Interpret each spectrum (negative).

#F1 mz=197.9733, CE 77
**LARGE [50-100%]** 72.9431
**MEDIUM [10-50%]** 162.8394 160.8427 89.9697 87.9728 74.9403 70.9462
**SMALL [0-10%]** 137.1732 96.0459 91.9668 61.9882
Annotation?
Likely inorganic or metal-containing ion. Retention 3.4 min.

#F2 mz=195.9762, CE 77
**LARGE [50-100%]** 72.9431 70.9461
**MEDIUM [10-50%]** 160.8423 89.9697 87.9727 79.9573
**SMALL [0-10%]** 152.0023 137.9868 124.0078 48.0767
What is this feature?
Likely inorganic or metal-containing ion. Retention 3.4 min.

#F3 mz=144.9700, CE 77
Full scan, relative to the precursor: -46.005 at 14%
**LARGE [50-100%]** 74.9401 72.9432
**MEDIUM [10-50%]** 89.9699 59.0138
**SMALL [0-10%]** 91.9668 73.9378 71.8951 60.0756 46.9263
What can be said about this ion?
Likely inorganic or metal-containing ion. Retention 3.4 min.

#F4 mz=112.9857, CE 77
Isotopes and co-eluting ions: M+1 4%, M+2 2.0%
**LARGE [50-100%]** 68.9958 [CF3- (loss of CO2)] 41.0033
**MEDIUM [10-50%]** 112.9886 84.9931
**SMALL [0-10%]** 95.9523 40.0193
What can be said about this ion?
[M-H]- of C2HF3O2, probably Trifluoroacetic acid, O=C(O)C(F)(F)F. Class: Carboxylic acids and derivatives. Retention 3.3 min.
Ranked candidates for C2HF3O2 [M-H]-: Trifluoroacetic acid, O=C(O)C(F)(F)F 0.81; other 0.19

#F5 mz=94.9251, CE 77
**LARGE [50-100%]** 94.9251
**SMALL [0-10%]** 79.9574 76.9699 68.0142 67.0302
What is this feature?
Likely inorganic or metal-containing ion. A better scan would help confirm this. Retention 3.4 min.

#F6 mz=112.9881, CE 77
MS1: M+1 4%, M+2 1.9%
**LARGE [50-100%]** 68.9958 41.0033 [C2HO- (loss of C2O3)]
**MEDIUM [10-50%]** 112.9886 [precursor] 84.9931 [C3HO3- (loss of CO)]
**SMALL [0-10%]** 95.9523 40.0193
Best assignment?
Likely formula C4H2O4 ([M-H]-, ion C4HO4-). Retention 3.4 min.
Ranked candidates for C4H2O4 [M-H]-: 1,4-dioxine-2,3-dione, O=c1occoc1=O 0.12; O=C1C=C(O)OC1=O (in silico) 0.09; 4-hydroxyfuran-2,3-dione, O=C1OC=C(O)C1=O 0.09; other 0.70

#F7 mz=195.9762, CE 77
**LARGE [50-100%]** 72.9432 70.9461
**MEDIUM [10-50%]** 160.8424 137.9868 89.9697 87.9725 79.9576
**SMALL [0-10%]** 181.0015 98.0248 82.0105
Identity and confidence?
Likely inorganic or metal-containing ion. Retention 3.3 min.

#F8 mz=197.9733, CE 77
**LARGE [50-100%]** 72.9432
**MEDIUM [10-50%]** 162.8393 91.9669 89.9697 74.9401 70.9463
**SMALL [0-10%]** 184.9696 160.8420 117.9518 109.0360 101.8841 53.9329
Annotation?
Likely inorganic or metal-containing ion. Retention 3.4 min.

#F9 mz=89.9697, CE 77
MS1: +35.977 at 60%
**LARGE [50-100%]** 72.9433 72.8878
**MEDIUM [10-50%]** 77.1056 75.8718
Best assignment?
Likely inorganic or metal-containing ion. Retention 3.4 min.

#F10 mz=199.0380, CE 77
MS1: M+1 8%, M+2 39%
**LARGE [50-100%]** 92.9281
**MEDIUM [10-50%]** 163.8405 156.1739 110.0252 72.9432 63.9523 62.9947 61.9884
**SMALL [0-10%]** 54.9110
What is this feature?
Likely inorganic or metal-containing ion. Retention 3.4 min.

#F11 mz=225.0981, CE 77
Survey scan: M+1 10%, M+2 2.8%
**LARGE [50-100%]** 59.0139 [C2H3O2- (loss of C6H14O5)]
**MEDIUM [10-50%]** 165.0773 [C6H13O5- (loss of C2H4O2)] 125.8998 91.0402 [C3H7O3- (loss of C5H10O4)]
**SMALL [0-10%]** 192.8720 190.1354 179.7862 125.0360 109.9545 107.0506 [C7H7O- (loss of CH10O6)] 72.9434 57.9757 56.0304
Best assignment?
The ion is C8H17O7-. A better scan would help confirm this. Retention 3.4 min.
Ranked candidates for C6H14O5 [M+CH3COO]-: Diglycerol, OCC(O)COCC(O)CO 0.32; 2-(2,3-dihydroxypropoxy)propane-1,3-diol, OCC(O)COC(CO)CO 0.04; 2-(1,3-dihydroxypropan-2-yloxy)propane-1,3-diol, OCC(CO)OC(CO)CO 0.03; other 0.61

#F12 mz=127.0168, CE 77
**LARGE [50-100%]** 81.9532 55.0189 [C3H3O- (loss of CN2O2)]
**MEDIUM [10-50%]** 127.0155 [precursor] 122.8702 100.0042 [C3H2NO3- (loss of HCN)] 84.0205 51.8978 41.9985 [CNO- (loss of C3H3NO2)] 41.0056
What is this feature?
Likely formula C4H4N2O3 ([M-H]-, ion C4H3N2O3-). Retention 3.4 min.

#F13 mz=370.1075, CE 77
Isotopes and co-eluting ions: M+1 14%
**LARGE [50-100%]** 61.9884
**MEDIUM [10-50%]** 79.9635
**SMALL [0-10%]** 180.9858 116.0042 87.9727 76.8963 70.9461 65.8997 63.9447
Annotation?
Tentative composition C15H20N3O6S-. A better scan would help confirm this. Retention 3.4 min.

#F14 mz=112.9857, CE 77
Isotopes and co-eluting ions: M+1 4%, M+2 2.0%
**LARGE [50-100%]** 68.9958 [CF3- (loss of CO2)] 41.0033
**MEDIUM [10-50%]** 112.9880 84.9932
**SMALL [0-10%]** 95.9523 40.0193
Identity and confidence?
[M-H]- of C2HF3O2, probably Trifluoroacetic acid, O=C(O)C(F)(F)F. Retention 3.4 min.
Ranked candidates for C2HF3O2 [M-H]-: Trifluoroacetic acid, O=C(O)C(F)(F)F 0.81; other 0.19

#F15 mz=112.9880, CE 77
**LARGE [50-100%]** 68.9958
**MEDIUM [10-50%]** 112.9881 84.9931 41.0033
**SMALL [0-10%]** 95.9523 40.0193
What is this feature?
Likely formula C4H2O4 ([M-H]-, ion C4HO4-). The spectrum may be mixed. Retention 3.5 min.

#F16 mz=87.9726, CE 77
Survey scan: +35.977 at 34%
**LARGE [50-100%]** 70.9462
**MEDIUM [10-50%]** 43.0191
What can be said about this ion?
Likely inorganic or metal-containing ion. A better scan would help confirm this. Retention 3.4 min.

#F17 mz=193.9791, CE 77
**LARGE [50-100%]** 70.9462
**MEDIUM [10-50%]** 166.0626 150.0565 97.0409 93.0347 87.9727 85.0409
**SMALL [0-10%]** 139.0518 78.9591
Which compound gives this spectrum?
No formula scored well. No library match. Retention 3.3 min.

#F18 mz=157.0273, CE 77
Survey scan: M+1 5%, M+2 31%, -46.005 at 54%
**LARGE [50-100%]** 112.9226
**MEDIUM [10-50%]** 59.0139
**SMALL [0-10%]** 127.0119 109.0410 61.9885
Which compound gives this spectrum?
Likely inorganic or metal-containing ion. A better scan would help confirm this. Retention 3.5 min.

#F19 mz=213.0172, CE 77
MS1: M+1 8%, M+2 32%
**LARGE [50-100%]** 197.9921 141.0197 [C6H5O4- (loss of H5ClO2)] 129.0196 [C5H5O4- (loss of CH5ClO2)] 117.0196 [C4H5O4- (loss of C2H5ClO2)] 99.0088 [C4H3O3- (loss of C2H7ClO3)] 87.0088 [C3H3O3- (loss of C3H7ClO3)]
**MEDIUM [10-50%]** 213.0163 [precursor] 139.9400 119.9811 92.0838
Best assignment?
Tentative composition C6H10ClO6-. Retention 3.5 min.
Ranked candidates: Glucosone, O=CC(=O)C(O)C(O)C(O)CO as [M+Cl]- 0.30; 4-chloro-1,2,4,5,6-pentahydroxyhexan-3-one, O=C(C(O)CO)C(O)(Cl)C(O)CO as [M-H]- 0.04; 2,3,4,5,6-pentahydroxyhexanoyl chloride, O=C(Cl)C(O)C(O)C(O)C(O)CO as [M-H]- 0.04; 2-chloro-2,3,4,5,6-pentahydroxyhexanal, O=CC(O)(Cl)C(O)C(O)C(O)CO as [M-H]- 0.03; other 0.59

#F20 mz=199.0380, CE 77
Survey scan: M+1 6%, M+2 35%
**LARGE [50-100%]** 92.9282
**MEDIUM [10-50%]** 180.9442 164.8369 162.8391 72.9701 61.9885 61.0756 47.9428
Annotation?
Likely inorganic or metal-containing ion. Retention 3.5 min.

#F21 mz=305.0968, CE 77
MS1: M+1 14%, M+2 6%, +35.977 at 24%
**LARGE [50-100%]** 227.1191 [C14H15N2O- (loss of CH2O2S)] 143.0649 [C6H11N2S- (loss of C9H6O3)]
**MEDIUM [10-50%]** 157.0774 [C10H9N2- (loss of C5H8O3S)] 117.0348 [C8H5O- (loss of C7H12N2O2S)] 109.0772 [C6H9N2- (loss of C9H8O3S)] 89.9698 87.9726 74.9402 72.9432 70.9461
**SMALL [0-10%]** 263.0412 187.1381 139.8384 111.1089 91.9666 74.0071 [C2H4NS-] 66.0030
Annotation?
Likely formula C15H18N2O3S ([M-H]-, ion C15H17N2O3S-). A better scan would help confirm this. Retention 3.4 min.

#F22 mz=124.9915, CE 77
**LARGE [50-100%]** 124.9915 [precursor]
**MEDIUM [10-50%]** 94.9809 [CH3O3S- (loss of CH2O)] 79.9574
**SMALL [0-10%]** 122.9760 106.9809 [C2H3O3S- (loss of H2O)] 96.9766 81.9533 61.9883
Best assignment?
[M-H]- of C2H6O4S, probably Isethionic acid, O=S(=O)(O)CCO. Class: Organic sulfonic acids and derivatives. Retention 3.3 min.
Ranked candidates for C2H6O4S [M-H]-: Isethionic acid, O=S(=O)(O)CCO 0.89; other 0.11

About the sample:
Organism or sample type: Mus musculus
MS platform: Thermo orbitrap exploris 240
Sample metadata: treatment: unlabeled BCAA; genotype: control (empty vector); material: differentiated brown adipocytes; chromatography: HILIC; ACQUITY UPLC BEH Amide (100 × 2.1mm, 1.7um)
Project: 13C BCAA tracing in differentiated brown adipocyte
